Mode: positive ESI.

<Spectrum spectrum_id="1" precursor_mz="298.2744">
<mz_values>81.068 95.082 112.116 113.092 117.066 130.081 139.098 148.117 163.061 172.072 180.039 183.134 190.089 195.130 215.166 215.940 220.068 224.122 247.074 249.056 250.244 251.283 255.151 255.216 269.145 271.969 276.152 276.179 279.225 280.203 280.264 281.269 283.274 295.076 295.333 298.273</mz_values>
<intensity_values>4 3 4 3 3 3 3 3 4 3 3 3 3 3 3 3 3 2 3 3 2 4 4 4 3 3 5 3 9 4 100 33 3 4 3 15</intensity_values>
<ion>"" "" "" "" "" "" "" "" "" "" "" "" "" "" "" "" "" "" "" "" "" "" "" "" "" "" "" "" "" "" "C18H34NO+" "" "" "" "" "C18H36NO2+ (precursor)"</ion>
</Spectrum>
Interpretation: C18H36NO2+; most likely C18H35NO2 as [M+H]+. No structure assigned. (p = 0.81). Eluted at 6.5 min.

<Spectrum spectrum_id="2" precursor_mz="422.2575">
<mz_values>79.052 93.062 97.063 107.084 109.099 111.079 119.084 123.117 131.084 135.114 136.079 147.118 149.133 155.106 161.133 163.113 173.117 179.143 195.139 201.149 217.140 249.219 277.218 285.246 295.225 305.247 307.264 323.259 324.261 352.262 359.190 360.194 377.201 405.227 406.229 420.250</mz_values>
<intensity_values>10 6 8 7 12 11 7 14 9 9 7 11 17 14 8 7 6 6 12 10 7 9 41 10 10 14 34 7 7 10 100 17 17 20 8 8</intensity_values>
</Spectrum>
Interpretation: Tentative composition C20H40NO6S+. Another ion of the same compound would help confirm this. Eluted at 6.4 min.

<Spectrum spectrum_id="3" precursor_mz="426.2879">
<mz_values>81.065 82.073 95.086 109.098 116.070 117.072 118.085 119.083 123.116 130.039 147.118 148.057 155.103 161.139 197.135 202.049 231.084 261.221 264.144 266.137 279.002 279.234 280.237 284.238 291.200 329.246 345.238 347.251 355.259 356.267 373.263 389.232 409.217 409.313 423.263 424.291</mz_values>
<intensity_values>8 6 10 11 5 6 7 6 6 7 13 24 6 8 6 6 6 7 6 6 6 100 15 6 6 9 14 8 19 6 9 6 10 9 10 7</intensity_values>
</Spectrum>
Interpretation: Tentative composition C23H40NO6+. This scan alone may not settle the call. Eluted at 6.3 min.

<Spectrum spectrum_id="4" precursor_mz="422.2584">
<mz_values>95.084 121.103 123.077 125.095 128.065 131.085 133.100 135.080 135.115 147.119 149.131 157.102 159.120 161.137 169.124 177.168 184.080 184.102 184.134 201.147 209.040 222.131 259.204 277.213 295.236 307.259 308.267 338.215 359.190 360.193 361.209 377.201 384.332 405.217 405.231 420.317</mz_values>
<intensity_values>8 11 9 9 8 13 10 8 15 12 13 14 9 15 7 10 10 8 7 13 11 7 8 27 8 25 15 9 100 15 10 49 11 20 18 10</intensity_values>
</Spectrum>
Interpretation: Fragments with one fitting formula: 149.131 C11H17+, 135.080 C9H11O+, 133.100 C10H13+, 131.085 C10H11+. No confident formula. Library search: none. Eluted at 6.4 min.

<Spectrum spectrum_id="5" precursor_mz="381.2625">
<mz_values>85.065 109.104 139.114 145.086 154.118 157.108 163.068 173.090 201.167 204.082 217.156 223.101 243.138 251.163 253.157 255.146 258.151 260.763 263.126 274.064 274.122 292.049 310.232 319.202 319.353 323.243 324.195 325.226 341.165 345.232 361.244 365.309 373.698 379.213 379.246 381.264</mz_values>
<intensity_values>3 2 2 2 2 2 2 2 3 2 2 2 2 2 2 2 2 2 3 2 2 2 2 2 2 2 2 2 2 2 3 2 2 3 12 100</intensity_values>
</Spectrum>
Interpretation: Tentative composition C22H37O5+. This scan alone may not settle the call. Eluted at 6.4 min.

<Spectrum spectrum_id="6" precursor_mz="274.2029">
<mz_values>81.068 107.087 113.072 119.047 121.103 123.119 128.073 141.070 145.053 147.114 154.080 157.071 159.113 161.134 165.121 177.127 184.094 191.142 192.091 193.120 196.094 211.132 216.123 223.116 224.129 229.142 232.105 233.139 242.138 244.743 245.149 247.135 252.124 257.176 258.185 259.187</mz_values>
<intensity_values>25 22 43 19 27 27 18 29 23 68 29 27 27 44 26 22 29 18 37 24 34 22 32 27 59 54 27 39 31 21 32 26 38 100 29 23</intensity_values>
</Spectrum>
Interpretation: Ion formula C14H28NO4+; adduct and structure open. This scan alone may not settle the call. Some main peaks are unassigned, so the spectrum may be mixed. Eluted at 6.3 min.

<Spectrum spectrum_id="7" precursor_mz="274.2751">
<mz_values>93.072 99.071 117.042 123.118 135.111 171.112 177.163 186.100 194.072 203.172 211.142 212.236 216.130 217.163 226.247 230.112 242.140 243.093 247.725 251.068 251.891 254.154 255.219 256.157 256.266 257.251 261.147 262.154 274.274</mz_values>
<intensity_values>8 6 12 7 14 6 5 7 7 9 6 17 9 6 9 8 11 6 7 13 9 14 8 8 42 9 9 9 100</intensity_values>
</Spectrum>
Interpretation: Tentative composition C16H36NO2+. Eluted at 6.4 min.

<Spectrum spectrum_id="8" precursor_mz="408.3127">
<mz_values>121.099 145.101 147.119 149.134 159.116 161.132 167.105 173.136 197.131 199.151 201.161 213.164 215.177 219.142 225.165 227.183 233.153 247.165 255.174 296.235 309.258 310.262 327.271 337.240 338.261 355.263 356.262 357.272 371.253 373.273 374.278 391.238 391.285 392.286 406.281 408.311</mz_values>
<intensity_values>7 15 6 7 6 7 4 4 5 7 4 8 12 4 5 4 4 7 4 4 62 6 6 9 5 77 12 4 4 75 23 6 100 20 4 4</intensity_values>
<ion>"" "C11H13+" "" "" "C12H15+" "C12H17+" "" "" "C15H17+" "" "" "C16H21+" "" "" "" "" "C15H21O2+" "" "" "C21H30N+" "C23H33+" "" "" "" "" "C24H35O2+" "" "" "" "C24H37O3+" "" "" "C24H39O4+" "" "" "C24H42NO4+ (precursor)"</ion>
</Spectrum>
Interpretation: [M+NH4]+ of C24H38O4; best candidate, uncertain: 12-Ketolithocholic acid, CC(CCC(=O)O)C1CCC2C3CCC4CC(O)CCC4(C)C3CC(=O)C12C. (p = 0.55). Eluted at 6.3 min.
Chance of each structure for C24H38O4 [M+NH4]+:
  0.55 12-Ketolithocholic acid, CC(CCC(=O)O)C1CCC2C3CCC4CC(O)CCC4(C)C3CC(=O)C12C
  0.07 7beta-Hydroxy-12-oxo-5beta-cholan-24-oic Acid, CC(CCC(=O)O)C1CCC2C3C(O)CC4CCCCC4(C)C3CC(=O)C12C
  0.06 3a,7k-chenodeoxy-cholic-acid, CC(CCC(=O)O)C1CCC2C3C(=O)CC4CC(O)CCC4(C)C3CCC12C
  0.32 not listed

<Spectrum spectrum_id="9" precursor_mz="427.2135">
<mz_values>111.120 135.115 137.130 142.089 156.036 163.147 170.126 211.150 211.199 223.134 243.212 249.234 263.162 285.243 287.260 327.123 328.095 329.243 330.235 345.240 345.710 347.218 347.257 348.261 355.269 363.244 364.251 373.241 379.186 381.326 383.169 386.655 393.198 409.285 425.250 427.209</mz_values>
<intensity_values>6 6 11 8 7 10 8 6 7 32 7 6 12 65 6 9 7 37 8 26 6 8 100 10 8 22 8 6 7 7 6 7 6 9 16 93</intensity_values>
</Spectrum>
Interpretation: Tentative composition C20H36NaO6S+. This scan alone may not settle the call. Eluted at 6.4 min.

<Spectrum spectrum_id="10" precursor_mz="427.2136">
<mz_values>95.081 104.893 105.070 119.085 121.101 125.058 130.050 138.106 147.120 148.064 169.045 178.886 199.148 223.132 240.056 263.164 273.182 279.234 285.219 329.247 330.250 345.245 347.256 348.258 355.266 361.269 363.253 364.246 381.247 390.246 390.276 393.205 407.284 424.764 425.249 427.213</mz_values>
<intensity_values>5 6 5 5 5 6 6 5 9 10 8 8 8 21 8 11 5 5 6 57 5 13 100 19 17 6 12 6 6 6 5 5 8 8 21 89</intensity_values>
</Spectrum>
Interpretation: Tentative composition C20H36NaO6S+. Eluted at 6.4 min.

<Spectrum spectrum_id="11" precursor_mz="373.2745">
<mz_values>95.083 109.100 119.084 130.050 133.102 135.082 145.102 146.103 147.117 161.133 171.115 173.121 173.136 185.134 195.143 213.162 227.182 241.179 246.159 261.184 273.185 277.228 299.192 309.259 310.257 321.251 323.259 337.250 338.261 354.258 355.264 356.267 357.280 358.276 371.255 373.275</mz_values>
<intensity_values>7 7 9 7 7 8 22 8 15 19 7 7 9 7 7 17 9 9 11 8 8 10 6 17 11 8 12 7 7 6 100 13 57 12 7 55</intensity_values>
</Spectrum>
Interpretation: Ion formula C24H37O3+; adduct and structure open. Eluted at 6.4 min.

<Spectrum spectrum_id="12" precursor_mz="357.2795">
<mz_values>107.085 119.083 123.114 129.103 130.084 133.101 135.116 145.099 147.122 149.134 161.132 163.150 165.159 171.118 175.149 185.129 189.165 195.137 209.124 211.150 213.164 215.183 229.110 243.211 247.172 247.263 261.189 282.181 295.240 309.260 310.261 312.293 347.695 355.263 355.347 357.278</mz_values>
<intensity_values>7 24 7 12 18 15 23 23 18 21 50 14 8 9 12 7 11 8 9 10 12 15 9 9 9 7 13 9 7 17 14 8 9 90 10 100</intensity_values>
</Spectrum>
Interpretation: Fragments with one fitting formula: 161.132 C12H17+, 133.101 C10H13+, 107.085 C8H11+. No confident formula. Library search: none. Eluted at 6.4 min.

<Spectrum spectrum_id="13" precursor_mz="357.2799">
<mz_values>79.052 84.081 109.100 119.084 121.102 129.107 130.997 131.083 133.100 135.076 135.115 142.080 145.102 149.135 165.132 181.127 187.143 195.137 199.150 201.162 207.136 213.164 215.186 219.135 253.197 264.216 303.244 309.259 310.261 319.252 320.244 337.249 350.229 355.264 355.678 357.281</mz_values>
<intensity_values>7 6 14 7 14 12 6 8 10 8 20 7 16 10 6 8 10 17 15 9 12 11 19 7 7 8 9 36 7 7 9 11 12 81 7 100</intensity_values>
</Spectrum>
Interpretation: Fragments with one fitting formula: 121.102 C9H13+, 109.100 C8H13+. No confident formula. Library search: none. Eluted at 6.4 min.

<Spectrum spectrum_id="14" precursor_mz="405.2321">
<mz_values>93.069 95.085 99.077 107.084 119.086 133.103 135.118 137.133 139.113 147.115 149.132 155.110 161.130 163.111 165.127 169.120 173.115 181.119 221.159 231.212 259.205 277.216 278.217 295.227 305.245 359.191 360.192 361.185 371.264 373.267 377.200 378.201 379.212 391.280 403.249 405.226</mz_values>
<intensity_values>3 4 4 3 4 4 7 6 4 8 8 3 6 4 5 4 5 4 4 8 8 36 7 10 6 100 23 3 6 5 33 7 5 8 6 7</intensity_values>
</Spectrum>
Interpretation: Fragments with one fitting formula: 165.127 C11H17O+, 149.132 C11H17+. No confident formula. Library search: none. Eluted at 6.4 min.

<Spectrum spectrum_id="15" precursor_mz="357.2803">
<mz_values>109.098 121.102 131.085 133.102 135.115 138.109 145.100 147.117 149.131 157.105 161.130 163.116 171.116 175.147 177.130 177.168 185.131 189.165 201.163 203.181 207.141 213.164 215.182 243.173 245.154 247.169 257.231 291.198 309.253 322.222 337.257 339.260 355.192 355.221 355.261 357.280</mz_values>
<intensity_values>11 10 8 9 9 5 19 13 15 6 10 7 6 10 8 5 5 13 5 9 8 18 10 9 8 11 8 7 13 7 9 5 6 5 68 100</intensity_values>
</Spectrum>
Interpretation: Fragments with one fitting formula: 171.116 C13H15+, 149.131 C11H17+, 145.100 C11H13+, 131.085 C10H11+. Ranked ion formulas (unconfirmed): C24H37O2+ (36% of fragment height). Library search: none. Eluted at 6.3 min.

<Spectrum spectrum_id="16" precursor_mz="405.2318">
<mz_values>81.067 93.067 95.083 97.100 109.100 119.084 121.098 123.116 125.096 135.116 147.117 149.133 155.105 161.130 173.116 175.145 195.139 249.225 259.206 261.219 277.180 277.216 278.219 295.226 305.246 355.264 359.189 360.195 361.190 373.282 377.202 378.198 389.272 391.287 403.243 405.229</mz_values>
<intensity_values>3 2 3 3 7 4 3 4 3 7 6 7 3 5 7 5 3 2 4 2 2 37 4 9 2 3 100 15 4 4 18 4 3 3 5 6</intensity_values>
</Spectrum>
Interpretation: Losses from the precursor: C2H6O to 359.189. Fragments with one fitting formula: 149.133 C11H17+, 147.117 C11H15+. No confident formula. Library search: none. Eluted at 6.4 min.

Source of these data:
Species: Mus musculus
Acquired on: maXis
Study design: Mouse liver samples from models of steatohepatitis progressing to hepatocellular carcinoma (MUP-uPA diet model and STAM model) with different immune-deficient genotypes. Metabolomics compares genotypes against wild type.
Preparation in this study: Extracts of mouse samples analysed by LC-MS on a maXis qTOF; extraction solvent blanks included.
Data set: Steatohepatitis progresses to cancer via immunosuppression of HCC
